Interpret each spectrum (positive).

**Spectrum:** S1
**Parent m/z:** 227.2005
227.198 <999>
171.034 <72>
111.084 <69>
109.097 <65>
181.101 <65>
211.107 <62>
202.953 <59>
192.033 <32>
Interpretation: Best ion formula, uncertain: C14H27O2+. This scan alone may not settle the call. RT 329 s.

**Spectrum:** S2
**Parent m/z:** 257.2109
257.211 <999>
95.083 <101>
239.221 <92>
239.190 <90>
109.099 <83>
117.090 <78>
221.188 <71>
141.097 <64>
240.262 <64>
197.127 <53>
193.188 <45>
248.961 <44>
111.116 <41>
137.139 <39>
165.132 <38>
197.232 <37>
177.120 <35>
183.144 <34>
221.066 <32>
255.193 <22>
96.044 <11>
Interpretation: Best ion formula, uncertain: C15H29O3+. This scan alone may not settle the call. RT 331 s.

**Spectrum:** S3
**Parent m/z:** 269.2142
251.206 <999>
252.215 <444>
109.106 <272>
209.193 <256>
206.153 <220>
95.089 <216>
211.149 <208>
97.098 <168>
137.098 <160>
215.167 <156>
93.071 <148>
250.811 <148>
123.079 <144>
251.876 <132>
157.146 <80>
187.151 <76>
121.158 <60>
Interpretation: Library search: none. Formula: undetermined. Mass differences fit C2H4O2 to 209.193. By mass alone: 93.071 C7H9+. RT 333 s.

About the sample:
Source: Staphylococcus capitis
Mass spectrometer: maXis
Extract: methanol
Medium: Tryptic Soy Broth
Setting: healthy human skin isolate
Material: bacterial culture supernatant extract
Project: Staphylococcus healthy skin isolates
